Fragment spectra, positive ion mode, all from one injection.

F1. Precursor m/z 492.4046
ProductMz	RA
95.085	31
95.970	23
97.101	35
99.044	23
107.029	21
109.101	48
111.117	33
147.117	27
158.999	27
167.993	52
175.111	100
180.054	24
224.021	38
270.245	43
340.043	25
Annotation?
Ion formula probably C30H54NO4+. This spectrum alone may not be enough to confirm it. Confidence 0.64. Observed at 4585 s.
Structure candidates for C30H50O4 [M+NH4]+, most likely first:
- eichlerianic acid, C=C(C)C1CCC2(C)C(CCC3C(C4(C)CCC(C(C)(C)O)O4)CCC32C)C1(C)CCC(=O)O 0.18
- other 0.82
Assigned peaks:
- 95.085 C7H11+
- 97.101 C7H13+
- 99.044 C5H7O2+
- 109.101 C8H13+
- 111.117 C8H15+
- 147.117 C11H15+
- 175.111 C12H15O+

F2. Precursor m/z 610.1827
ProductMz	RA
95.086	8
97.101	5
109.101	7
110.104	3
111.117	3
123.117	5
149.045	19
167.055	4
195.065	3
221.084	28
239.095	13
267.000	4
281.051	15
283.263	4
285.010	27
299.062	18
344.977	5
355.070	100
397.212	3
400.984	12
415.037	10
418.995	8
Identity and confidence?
Small ions: 109.101 C8H13+, 95.086 C7H11+. Observed at 4587 s.

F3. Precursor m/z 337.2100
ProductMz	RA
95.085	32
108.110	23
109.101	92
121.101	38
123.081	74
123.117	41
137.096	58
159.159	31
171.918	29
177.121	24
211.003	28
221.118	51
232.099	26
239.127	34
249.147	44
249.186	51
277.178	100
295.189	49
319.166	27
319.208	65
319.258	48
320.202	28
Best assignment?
Small ions: 123.117 C9H15+, 123.081 C8H11O+, 121.101 C9H13+, 109.101 C8H13+, 95.085 C7H11+. Observed at 4593 s.

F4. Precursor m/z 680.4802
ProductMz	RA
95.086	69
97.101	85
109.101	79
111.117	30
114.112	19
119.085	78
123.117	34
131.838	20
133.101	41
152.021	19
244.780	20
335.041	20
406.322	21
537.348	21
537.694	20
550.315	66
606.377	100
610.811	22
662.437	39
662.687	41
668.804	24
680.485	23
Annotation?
Small ions: 133.101 C10H13+, 123.117 C9H15+, 119.085 C9H11+, 111.117 C8H15+, 109.101 C8H13+, 97.101 C7H13+, 95.086 C7H11+. Observed at 4595 s.

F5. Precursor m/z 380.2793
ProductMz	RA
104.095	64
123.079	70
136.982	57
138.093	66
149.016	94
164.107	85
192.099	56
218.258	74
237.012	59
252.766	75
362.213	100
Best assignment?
Ion formula probably C22H38NO4+. Observed at 4608 s.

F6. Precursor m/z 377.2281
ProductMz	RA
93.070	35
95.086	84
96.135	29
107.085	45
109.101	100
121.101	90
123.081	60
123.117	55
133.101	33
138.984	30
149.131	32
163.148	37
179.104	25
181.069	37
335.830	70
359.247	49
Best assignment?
Small ions: 163.148 C12H19+, 133.101 C10H13+, 123.117 C9H15+, 121.101 C9H13+, 109.101 C8H13+, 107.085 C8H11+, 95.086 C7H11+, 93.070 C7H9+. Observed at 4611 s.

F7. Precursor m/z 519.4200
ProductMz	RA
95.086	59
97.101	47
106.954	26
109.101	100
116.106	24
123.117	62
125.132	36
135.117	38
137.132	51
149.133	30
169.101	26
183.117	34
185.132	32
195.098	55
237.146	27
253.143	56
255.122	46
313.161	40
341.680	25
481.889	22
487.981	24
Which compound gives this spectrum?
Small ions: 169.101 C13H13+, 149.133 C11H17+, 137.132 C10H17+, 135.117 C10H15+, 125.132 C9H17+, 123.117 C9H15+, 109.101 C8H13+, 97.101 C7H13+, 95.086 C7H11+. Observed at 4617 s.

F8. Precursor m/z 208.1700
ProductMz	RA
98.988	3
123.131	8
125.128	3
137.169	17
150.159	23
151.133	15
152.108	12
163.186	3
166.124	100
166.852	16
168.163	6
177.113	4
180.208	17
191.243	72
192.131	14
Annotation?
Neutral losses: C3H6 to 166.124, C4H8 to 152.108. Observed at 4620 s.

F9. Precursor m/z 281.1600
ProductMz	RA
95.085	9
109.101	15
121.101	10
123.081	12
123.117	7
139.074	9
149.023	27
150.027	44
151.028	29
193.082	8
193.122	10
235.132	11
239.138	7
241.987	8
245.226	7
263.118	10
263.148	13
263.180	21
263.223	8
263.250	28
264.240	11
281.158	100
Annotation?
Unassigned. Observed at 4622 s.

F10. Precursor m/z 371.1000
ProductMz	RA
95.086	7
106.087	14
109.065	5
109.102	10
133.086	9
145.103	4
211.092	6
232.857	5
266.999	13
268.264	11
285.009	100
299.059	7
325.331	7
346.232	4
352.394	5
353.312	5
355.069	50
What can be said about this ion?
Likely siloxane background ion. Confidence 0.95. Observed at 4623 s.

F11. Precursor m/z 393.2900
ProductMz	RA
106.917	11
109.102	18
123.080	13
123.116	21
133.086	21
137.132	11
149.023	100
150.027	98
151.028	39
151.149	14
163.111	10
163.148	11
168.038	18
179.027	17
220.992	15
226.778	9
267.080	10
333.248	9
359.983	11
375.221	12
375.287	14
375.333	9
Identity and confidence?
Small ions: 163.148 C12H19+, 151.149 C11H19+, 123.116 C9H15+, 109.102 C8H13+. Observed at 4624 s.

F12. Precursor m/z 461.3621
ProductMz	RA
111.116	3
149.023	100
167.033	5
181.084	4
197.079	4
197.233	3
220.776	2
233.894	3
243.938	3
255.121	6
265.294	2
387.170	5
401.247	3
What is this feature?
C29H49O4+; most likely C29H48O4 as [M+H]+. No structure assigned. Class: Benzene and substituted derivatives. Confidence 0.89. Observed at 4626 s.
Structure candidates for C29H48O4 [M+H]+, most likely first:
- 1-O-decyl 2-O-undecyl benzene-1,2-dicarboxylate, CCCCCCCCCCCOC(=O)c1ccccc1C(=O)OCCCCCCCCCC 0.16
- 2-henicosoxycarbonylbenzoic acid, CCCCCCCCCCCCCCCCCCCCCOC(=O)c1ccccc1C(=O)O 0.10
- 2-O-heptan-2-yl 1-O-tetradecyl benzene-1,2-dicarboxylate, CCCCCCCCCCCCCCOC(=O)c1ccccc1C(=O)OC(C)CCCCC 0.03
- other 0.71
Assigned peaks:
- 149.023 C8H5O3+
- 167.033 C8H7O4+

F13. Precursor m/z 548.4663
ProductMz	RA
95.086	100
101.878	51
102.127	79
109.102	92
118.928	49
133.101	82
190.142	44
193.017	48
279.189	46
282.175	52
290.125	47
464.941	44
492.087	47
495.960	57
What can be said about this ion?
Ion formula probably C34H62NO4+. Observed at 4628 s.

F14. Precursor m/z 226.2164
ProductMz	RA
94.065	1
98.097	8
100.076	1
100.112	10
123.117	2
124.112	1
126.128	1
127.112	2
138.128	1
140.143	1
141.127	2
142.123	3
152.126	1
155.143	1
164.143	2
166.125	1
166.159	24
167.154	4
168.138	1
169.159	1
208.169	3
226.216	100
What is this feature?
C14H28NO+; most likely C14H27NO as [M+H]+. No structure assigned. Confidence 0.86. Observed at 4630 s.
Assigned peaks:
- 94.065 C6H8N+
- 98.097 C6H12N+
- 100.076 C5H10NO+
- 100.112 C6H14N+
- 123.117 C9H15+
- 124.112 C8H14N+
- 127.112 C8H15O+ (C6H13N lost)
- 138.128 C9H16N+ (C5H12O lost)
- 141.127 C9H17O+ (C5H11N lost)
- 142.123 C8H16NO+ (C6H12 lost)
- 164.143 C11H18N+ (C3H10O lost)
- 166.159 C11H20N+ (C3H8O lost)
- 168.138 C10H18NO+ (C4H10 lost)
- 226.216 precursor

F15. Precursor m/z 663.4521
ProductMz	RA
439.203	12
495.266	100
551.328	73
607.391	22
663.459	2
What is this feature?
[M+H]+ of C42H63O4P, probably Tris(2,4-di-tert-butylphenyl)phosphate, CC(C)(C)c1ccc(OP(=O)(Oc2ccc(C(C)(C)C)cc2C(C)(C)C)Oc2ccc(C(C)(C)C)cc2C(C)(C)C)c(C(C)(C)C)c1. Confidence 0.80. Observed at 4633 s.
Structure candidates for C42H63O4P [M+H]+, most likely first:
- Tris(2,4-di-tert-butylphenyl)phosphate, CC(C)(C)c1ccc(OP(=O)(Oc2ccc(C(C)(C)C)cc2C(C)(C)C)Oc2ccc(C(C)(C)C)cc2C(C)(C)C)c(C(C)(C)C)c1 0.80
- tris(3,5-ditert-butylphenyl) phosphate, CC(C)(C)c1cc(OP(=O)(Oc2cc(C(C)(C)C)cc(C(C)(C)C)c2)Oc2cc(C(C)(C)C)cc(C(C)(C)C)c2)cc(C(C)(C)C)c1 0.04
- other 0.16
Assigned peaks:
- 439.203 C26H32O4P+
- 495.266 C30H40O4P+
- 551.328 C34H48O4P+
- 607.391 C38H56O4P+ (C4H8 lost)
- 663.459 precursor

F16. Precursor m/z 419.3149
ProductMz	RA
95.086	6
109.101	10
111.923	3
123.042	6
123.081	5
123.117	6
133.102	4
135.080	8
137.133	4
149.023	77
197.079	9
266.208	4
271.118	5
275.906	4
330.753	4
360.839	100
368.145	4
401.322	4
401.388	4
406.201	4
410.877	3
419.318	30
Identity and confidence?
C26H43O4+; most likely C26H42O4 as [M+H]+. No structure assigned. Observed at 4636 s.

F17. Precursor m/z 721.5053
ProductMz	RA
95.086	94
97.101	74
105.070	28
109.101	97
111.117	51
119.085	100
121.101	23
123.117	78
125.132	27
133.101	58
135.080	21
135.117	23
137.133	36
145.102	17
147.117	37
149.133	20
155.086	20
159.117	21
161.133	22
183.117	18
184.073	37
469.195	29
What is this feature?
Small ions: 161.133 C12H17+, 159.117 C12H15+, 155.086 C12H11+, 149.133 C11H17+, 147.117 C11H15+, 145.102 C11H13+, 137.133 C10H17+, 135.117 C10H15+, 133.101 C10H13+, 125.132 C9H17+, 123.117 C9H15+, 121.101 C9H13+, 119.085 C9H11+, 111.117 C8H15+, 109.101 C8H13+, 105.070 C8H9+, 97.101 C7H13+, 95.086 C7H11+. Observed at 4638 s.

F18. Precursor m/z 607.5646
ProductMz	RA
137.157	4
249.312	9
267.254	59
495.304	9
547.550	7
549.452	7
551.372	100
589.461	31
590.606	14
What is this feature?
Composition C39H75O4+; not identified further. A better scan would help confirm this. Observed at 4646 s.

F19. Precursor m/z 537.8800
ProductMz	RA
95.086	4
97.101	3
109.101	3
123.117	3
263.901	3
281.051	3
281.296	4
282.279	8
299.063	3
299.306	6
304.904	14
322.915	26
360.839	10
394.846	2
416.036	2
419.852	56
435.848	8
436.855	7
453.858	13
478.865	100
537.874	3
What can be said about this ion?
Likely inorganic or metal-containing ion. Confidence 0.80. Observed at 4646 s.

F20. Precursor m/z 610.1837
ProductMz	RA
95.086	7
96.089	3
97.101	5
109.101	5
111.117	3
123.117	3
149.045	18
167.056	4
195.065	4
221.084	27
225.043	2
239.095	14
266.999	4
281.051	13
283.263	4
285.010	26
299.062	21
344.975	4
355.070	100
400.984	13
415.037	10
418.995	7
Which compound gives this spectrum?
Small ions: 109.101 C8H13+, 97.101 C7H13+, 95.086 C7H11+. Observed at 4652 s.

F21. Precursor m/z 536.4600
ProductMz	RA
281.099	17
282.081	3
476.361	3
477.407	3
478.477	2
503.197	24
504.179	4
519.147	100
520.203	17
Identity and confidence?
Likely siloxane background ion. A better scan would help confirm this. Confidence 0.93. Observed at 4656 s.

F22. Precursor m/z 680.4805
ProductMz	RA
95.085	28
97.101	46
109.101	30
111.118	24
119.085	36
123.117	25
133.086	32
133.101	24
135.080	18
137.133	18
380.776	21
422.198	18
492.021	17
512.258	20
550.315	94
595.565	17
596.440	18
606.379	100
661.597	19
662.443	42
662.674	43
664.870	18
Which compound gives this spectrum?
Small ions: 137.133 C10H17+, 133.101 C10H13+, 123.117 C9H15+, 119.085 C9H11+, 111.118 C8H15+, 109.101 C8H13+, 97.101 C7H13+, 95.085 C7H11+. Observed at 4658 s.

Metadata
Organism or sample type: Mus musculus; MERS coronavirus
Mass spectrometer: LTQ Orbitrap Velos
Sample: strain: C57BL/6J-hDPP4; treatment: icMERS-CoV MA1 infection, 5x10^4 pfu; method: lipidomics LC-MS/MS positive mode, LTQ Orbitrap Velos, HSS T3; dose: 5x10^4 pfu; material: lung; time: day 7
Dataset: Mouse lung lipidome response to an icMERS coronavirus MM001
